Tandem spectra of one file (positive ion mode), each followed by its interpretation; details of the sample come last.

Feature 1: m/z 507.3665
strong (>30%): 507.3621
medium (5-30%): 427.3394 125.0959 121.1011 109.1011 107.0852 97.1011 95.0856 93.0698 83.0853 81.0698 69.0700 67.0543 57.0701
Ranked ion formulas (unconfirmed): C30H51O6+, score 0.62. Assuming C30H51O6+: peaks explained: 109.1011 C8H13+, 107.0852 C8H11+, 97.1011 C7H13+, 95.0856 C7H11+, 93.0698 C7H9+, 83.0853 C6H11+, 81.0698 C6H9+, 69.0700 C5H9+, 67.0543 C5H7+, 57.0701 C4H9+. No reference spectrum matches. RT 8.2 min.

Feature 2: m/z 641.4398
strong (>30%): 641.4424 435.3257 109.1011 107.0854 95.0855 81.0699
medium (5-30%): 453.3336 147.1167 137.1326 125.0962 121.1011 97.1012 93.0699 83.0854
Best ion formula, uncertain: C39H61O7+. This scan alone may not settle the call. RT 8.0 min.
Peaks:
641.4424 = precursor
435.3257 = C30H43O2+
147.1167 = C11H15+
137.1326 = C10H17+
109.1011 = C8H13+
107.0854 = C8H11+
97.1012 = C7H13+
95.0855 = C7H11+
93.0699 = C7H9+
83.0854 = C6H11+
81.0699 = C6H9+

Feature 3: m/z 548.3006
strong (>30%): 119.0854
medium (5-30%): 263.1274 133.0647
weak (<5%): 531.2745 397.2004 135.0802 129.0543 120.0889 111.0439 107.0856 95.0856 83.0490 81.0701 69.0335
Ranked ion formulas (unconfirmed): C33H42NO6+, score 0.86. Assuming C33H42NO6+: main product ions: 263.1274 C15H19O4+, 133.0647 C9H9O+, 119.0854 C9H11+. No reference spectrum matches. RT 8.2 min.

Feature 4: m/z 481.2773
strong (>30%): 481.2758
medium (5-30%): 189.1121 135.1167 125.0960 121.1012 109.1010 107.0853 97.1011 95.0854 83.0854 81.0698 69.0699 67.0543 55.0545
Likely formula C24H42O8 ([M+Na]+, ion C24H42NaO8+). This ion alone may not settle the call. RT 8.2 min.
Peaks:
481.2758 = precursor
189.1121 = C9H17O4+
135.1167 = C10H15+
109.1010 = C8H13+
107.0853 = C8H11+
97.1011 = C7H13+
95.0854 = C7H11+
83.0854 = C6H11+
81.0698 = C6H9+
69.0699 = C5H9+
67.0543 = C5H7+
55.0545 = C4H7+

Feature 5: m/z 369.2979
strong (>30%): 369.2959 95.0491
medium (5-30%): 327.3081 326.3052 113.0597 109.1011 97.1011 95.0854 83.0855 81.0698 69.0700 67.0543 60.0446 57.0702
Fragments with one fitting formula: 113.0597 C6H9O2+, 109.1011 C8H13+, 97.1011 C7H13+, 95.0854 C7H11+, 95.0491 C6H7O+, 83.0855 C6H11+, 81.0698 C6H9+, 69.0700 C5H9+, 67.0543 C5H7+, 60.0446 C2H6NO+, 57.0702 C4H9+. Formula: undetermined. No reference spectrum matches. RT 8.1 min.

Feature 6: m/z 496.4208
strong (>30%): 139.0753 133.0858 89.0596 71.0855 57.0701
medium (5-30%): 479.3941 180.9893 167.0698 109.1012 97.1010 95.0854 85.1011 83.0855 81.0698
[M+NH4]+ of C26H54O7; a weak lead is 3,6,9,12,15,18-Hexaoxadotriacontan-1-ol, CCCCCCCCCCCCCCOCCOCCOCCOCCOCCOCCO or something close to it. RT 8.1 min.
Structure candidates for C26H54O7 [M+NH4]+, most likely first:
3,6,9,12,15,18-Hexaoxadotriacontan-1-ol, CCCCCCCCCCCCCCOCCOCCOCCOCCOCCOCCO (62%)
other (38%)
Peaks:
479.3941 = C26H55O7+ loss of NH3
167.0698 = C9H11O3+
139.0753 = C8H11O2+
109.1012 = C8H13+
97.1010 = C7H13+
95.0854 = C7H11+
85.1011 = C6H13+
83.0855 = C6H11+
81.0698 = C6H9+
71.0855 = C5H11+
57.0701 = C4H9+

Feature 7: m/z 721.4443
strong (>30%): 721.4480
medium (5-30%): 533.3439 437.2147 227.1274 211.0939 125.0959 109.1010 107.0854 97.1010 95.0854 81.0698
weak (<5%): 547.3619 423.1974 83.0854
Fragments with one fitting formula: 109.1010 C8H13+, 107.0854 C8H11+, 97.1010 C7H13+, 95.0854 C7H11+, 83.0854 C6H11+, 81.0698 C6H9+. Formula: undetermined. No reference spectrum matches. RT 8.2 min.

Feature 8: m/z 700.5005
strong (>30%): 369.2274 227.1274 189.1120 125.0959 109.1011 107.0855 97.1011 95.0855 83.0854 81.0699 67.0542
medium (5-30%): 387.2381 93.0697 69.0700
Best ion formula, uncertain: C38H70NO10+. RT 8.1 min.
Peaks:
387.2381 = C20H35O7+
369.2274 = C20H33O6+
227.1274 = C12H19O4+
189.1120 = C9H17O4+
109.1011 = C8H13+
107.0855 = C8H11+
97.1011 = C7H13+
95.0855 = C7H11+
93.0697 = C7H9+
83.0854 = C6H11+
81.0699 = C6H9+
69.0700 = C5H9+
67.0542 = C5H7+

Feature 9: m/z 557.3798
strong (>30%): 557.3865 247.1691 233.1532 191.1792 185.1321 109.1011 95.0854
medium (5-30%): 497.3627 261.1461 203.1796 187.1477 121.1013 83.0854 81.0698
Fragments with one fitting formula: 109.1011 C8H13+, 95.0854 C7H11+, 83.0854 C6H11+, 81.0698 C6H9+. Ranked ion formulas (unconfirmed): C32H54NaO6+, score 0.10. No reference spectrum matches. RT 8.1 min.

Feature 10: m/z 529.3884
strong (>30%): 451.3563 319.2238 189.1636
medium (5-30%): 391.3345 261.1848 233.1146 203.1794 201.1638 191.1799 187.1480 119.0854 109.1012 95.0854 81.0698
Likely formula C33H52O5 ([M+H]+, ion C33H53O5+). Likely class: Prenol lipids. RT 8.0 min.
Peaks:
451.3563 = C31H47O2+ loss of C2H6O3
391.3345 = C29H43+
261.1848 = C17H25O2+
203.1794 = C15H23+
201.1638 = C15H21+
191.1799 = C14H23+
189.1636 = C14H21+
187.1480 = C14H19+
119.0854 = C9H11+
109.1012 = C8H13+
95.0854 = C7H11+
81.0698 = C6H9+

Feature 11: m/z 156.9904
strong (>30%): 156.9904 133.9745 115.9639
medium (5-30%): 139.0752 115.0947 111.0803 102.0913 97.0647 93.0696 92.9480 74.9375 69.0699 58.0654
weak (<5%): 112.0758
Likely inorganic or metal-containing ion. This scan alone may not settle the call. RT 8.2 min.

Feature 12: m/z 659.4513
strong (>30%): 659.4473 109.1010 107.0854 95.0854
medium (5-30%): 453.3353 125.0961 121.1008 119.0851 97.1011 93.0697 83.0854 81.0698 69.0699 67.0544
Best ion formula, uncertain: C39H63O8+. This ion alone may not settle the call. RT 8.2 min.
Peaks:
659.4473 = precursor
453.3353 = C30H45O3+
119.0851 = C9H11+
109.1010 = C8H13+
107.0854 = C8H11+
97.1011 = C7H13+
95.0854 = C7H11+
93.0697 = C7H9+
83.0854 = C6H11+
81.0698 = C6H9+
69.0699 = C5H9+
67.0544 = C5H7+

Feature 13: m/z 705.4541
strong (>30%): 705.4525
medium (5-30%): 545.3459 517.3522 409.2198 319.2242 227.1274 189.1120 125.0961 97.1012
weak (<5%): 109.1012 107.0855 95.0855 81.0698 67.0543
Best ion formula, uncertain: C38H66NaO10+. RT 8.1 min.
Peaks:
705.4525 = precursor
545.3459 = C30H50NaO7+
517.3522 = C31H49O6+
409.2198 = C20H34NaO7+
319.2242 = C18H32NaO3+
227.1274 = C12H19O4+
189.1120 = C9H17O4+
109.1012 = C8H13+
107.0855 = C8H11+
97.1012 = C7H13+
95.0855 = C7H11+
81.0698 = C6H9+
67.0543 = C5H7+

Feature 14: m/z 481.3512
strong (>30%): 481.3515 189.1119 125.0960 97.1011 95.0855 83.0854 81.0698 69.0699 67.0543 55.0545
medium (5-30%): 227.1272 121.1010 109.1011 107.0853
Best ion formula, uncertain: C28H49O6+. RT 8.1 min.
Peaks:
481.3515 = precursor
227.1272 = C12H19O4+
189.1119 = C9H17O4+
109.1011 = C8H13+
107.0853 = C8H11+
97.1011 = C7H13+
95.0855 = C7H11+
83.0854 = C6H11+
81.0698 = C6H9+
69.0699 = C5H9+
67.0543 = C5H7+
55.0545 = C4H7+

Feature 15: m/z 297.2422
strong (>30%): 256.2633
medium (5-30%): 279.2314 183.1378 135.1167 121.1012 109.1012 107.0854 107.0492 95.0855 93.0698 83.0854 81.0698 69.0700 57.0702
The ion is C18H33O3+. RT 8.0 min.
Peaks:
279.2314 = C18H31O2+ loss of H2O
183.1378 = C11H19O2+
135.1167 = C10H15+
109.1012 = C8H13+
107.0854 = C8H11+
107.0492 = C7H7O+
95.0855 = C7H11+
93.0698 = C7H9+
83.0854 = C6H11+
81.0698 = C6H9+
69.0700 = C5H9+
57.0702 = C4H9+

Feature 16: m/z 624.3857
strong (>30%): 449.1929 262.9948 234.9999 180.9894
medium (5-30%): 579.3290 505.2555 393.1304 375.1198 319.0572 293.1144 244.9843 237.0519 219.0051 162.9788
Best ion formula, uncertain: C30H59NO10P+. RT 8.2 min.
Peaks:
579.3290 = C28H52O10P+ loss of C2H7N
319.0572 = C12H16O8P+
293.1144 = C12H22O6P+
262.9948 = C8H8O8P+
244.9843 = C8H6O7P+
237.0519 = C8H14O6P+
234.9999 = C7H8O7P+
219.0051 = C7H8O6P+
180.9894 = C4H6O6P+
162.9788 = C4H4O5P+

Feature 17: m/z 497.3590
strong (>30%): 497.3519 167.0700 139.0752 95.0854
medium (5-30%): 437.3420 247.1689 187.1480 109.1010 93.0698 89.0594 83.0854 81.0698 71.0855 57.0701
Fragments with one fitting formula: 109.1010 C8H13+, 95.0854 C7H11+, 93.0698 C7H9+, 89.0594 C4H9O2+, 83.0854 C6H11+, 81.0698 C6H9+, 71.0855 C5H11+, 57.0701 C4H9+. Possible markers: 89.0594 (polyethylene glycol unit). Ranked ion formulas (unconfirmed): C27H49N2O6+, score 0.13. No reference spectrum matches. RT 8.1 min.

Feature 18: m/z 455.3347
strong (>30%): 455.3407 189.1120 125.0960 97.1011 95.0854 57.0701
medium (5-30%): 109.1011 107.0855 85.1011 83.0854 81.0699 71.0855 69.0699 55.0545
Fragments with one fitting formula: 109.1011 C8H13+, 107.0855 C8H11+, 97.1011 C7H13+, 95.0854 C7H11+, 85.1011 C6H13+, 83.0854 C6H11+, 81.0699 C6H9+, 71.0855 C5H11+, 69.0699 C5H9+, 57.0701 C4H9+, 55.0545 C4H7+. Ranked ion formulas (unconfirmed): C26H47O6+, score 0.45. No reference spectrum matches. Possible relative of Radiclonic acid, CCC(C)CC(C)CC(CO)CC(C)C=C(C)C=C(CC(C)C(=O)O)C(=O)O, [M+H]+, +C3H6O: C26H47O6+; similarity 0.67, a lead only. RT 8.0 min.

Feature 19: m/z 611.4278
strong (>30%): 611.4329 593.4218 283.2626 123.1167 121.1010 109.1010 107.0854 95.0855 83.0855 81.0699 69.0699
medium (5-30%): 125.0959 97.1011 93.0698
Fragments with one fitting formula: 123.1167 C9H15+, 109.1010 C8H13+, 107.0854 C8H11+, 97.1011 C7H13+, 95.0855 C7H11+, 93.0698 C7H9+, 83.0855 C6H11+, 81.0699 C6H9+, 69.0699 C5H9+. Ranked ion formulas (unconfirmed): C31H64O9P+, score 0.30; C36H60NaO6+, score 0.10. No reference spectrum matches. RT 8.2 min.

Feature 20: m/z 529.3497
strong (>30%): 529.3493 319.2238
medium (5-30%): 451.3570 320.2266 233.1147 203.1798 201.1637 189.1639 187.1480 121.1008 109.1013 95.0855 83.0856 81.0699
Likely formula C30H50O6 ([M+Na]+, ion C30H50NaO6+). RT 8.0 min.
Peaks:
529.3493 = precursor
319.2238 = C18H32NaO3+
233.1147 = C12H18NaO3+
203.1798 = C15H23+
201.1637 = C15H21+
189.1639 = C14H21+
187.1480 = C14H19+
109.1013 = C8H13+
95.0855 = C7H11+
83.0856 = C6H11+
81.0699 = C6H9+

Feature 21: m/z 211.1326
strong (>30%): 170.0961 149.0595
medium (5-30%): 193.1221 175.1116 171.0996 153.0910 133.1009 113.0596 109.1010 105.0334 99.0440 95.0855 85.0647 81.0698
Likely formula C12H18O3 ([M+H]+, ion C12H19O3+). RT 8.1 min.
Peaks:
193.1221 = C12H17O2+ loss of H2O
175.1116 = C12H15O+ loss of 2 H2O
153.0910 = C9H13O2+ loss of C3H6O
149.0595 = C9H9O2+ loss of C3H10O
133.1009 = C10H13+ loss of C2H6O3
113.0596 = C6H9O2+ loss of C6H10O
109.1010 = C8H13+
105.0334 = C7H5O+
99.0440 = C5H7O2+
95.0855 = C7H11+
85.0647 = C5H9O+
81.0698 = C6H9+

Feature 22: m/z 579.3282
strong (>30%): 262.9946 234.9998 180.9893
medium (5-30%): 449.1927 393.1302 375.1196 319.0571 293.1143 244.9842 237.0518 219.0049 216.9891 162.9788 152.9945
Likely formula C28H51O10P ([M+H]+, ion C28H52O10P+). RT 8.2 min.
Structure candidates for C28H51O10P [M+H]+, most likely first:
CCCCOC(=O)CC(C(=O)OCCCC)P(=O)(OCCCC)C(CC(=O)OCCCC)C(=O)OCCCC (in silico) (18%)
other (82%)
Peaks:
449.1927 = C20H34O9P+
393.1302 = C16H26O9P+
293.1143 = C12H22O6P+
262.9946 = C8H8O8P+
244.9842 = C8H6O7P+
237.0518 = C8H14O6P+
234.9998 = C7H8O7P+
219.0049 = C7H8O6P+
216.9891 = C7H6O6P+
180.9893 = C4H6O6P+
162.9788 = C4H4O5P+
152.9945 = C3H6O5P+

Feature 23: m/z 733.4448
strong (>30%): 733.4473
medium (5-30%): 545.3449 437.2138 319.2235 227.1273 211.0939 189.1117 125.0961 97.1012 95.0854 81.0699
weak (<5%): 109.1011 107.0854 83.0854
Fragments with one fitting formula: 109.1011 C8H13+, 107.0854 C8H11+, 97.1012 C7H13+, 95.0854 C7H11+, 83.0854 C6H11+, 81.0699 C6H9+. Formula: undetermined. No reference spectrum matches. RT 8.0 min.

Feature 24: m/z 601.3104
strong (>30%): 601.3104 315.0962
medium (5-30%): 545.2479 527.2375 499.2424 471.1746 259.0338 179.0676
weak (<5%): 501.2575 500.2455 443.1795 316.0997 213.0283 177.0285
Likely formula C28H51O10P ([M+Na]+, ion C28H51NaO10P+). RT 8.2 min.
Peaks:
601.3104 = precursor
545.2479 = C24H43NaO10P+ loss of C4H8
527.2375 = C24H41NaO9P+ loss of C4H10O
501.2575 = C23H43NaO8P+
499.2424 = C23H41NaO8P+
471.1746 = C20H33NaO9P+
443.1795 = C19H33NaO8P+
315.0962 = C12H21NaO6P+
259.0338 = C8H13NaO6P+
213.0283 = C7H11NaO4P+
179.0676 = C8H12NaO3+
177.0285 = C4H11NaO4P+

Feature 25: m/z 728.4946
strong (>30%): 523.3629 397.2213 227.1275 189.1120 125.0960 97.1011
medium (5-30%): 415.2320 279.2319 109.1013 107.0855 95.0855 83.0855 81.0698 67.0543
Best ion formula, uncertain: C39H70NO11+. RT 8.0 min.
Peaks:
523.3629 = C30H51O7+
415.2320 = C21H35O8+
397.2213 = C21H33O7+
279.2319 = C18H31O2+
227.1275 = C12H19O4+
189.1120 = C9H17O4+
109.1013 = C8H13+
107.0855 = C8H11+
97.1011 = C7H13+
95.0855 = C7H11+
83.0855 = C6H11+
81.0698 = C6H9+
67.0543 = C5H7+

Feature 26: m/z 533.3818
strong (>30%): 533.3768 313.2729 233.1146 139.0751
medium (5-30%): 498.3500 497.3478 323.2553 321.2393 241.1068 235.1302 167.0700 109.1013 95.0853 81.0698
Fragments with one fitting formula: 109.1013 C8H13+, 95.0853 C7H11+, 81.0698 C6H9+. Formula: undetermined. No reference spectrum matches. RT 8.1 min.

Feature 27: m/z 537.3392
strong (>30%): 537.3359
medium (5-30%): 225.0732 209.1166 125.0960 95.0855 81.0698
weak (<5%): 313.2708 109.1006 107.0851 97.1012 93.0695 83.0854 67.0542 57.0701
Fragments with one fitting formula: 109.1006 C8H13+, 107.0851 C8H11+, 97.1012 C7H13+, 95.0855 C7H11+, 93.0695 C7H9+, 83.0854 C6H11+, 81.0698 C6H9+, 67.0542 C5H7+, 57.0701 C4H9+. Formula: undetermined. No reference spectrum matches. RT 8.1 min.

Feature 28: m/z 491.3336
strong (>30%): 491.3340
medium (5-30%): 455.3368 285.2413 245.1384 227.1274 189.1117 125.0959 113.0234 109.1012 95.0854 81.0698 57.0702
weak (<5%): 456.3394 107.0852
Fragments with one fitting formula: 113.0234 C5H5O3+, 109.1012 C8H13+, 107.0852 C8H11+, 95.0854 C7H11+, 81.0698 C6H9+, 57.0702 C4H9+. Ranked ion formulas (unconfirmed): C27H48NaO6+, score 0.23. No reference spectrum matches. RT 8.0 min.

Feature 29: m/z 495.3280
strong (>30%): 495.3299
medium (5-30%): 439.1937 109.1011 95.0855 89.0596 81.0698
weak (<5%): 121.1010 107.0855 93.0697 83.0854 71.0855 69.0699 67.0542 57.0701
Likely formula C26H48O7 ([M+Na]+, ion C26H48NaO7+). This scan alone may not settle the call. RT 8.0 min.
Peaks:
495.3299 = precursor
109.1011 = C8H13+
107.0855 = C8H11+
95.0855 = C7H11+
93.0697 = C7H9+
83.0854 = C6H11+
81.0698 = C6H9+
71.0855 = C5H11+
69.0699 = C5H9+
67.0542 = C5H7+
57.0701 = C4H9+

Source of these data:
Source given for the study: built environment
Mass spectrometer: Q Exactive
Sample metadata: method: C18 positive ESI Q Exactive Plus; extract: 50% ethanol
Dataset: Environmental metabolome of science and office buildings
Keywords: built environment
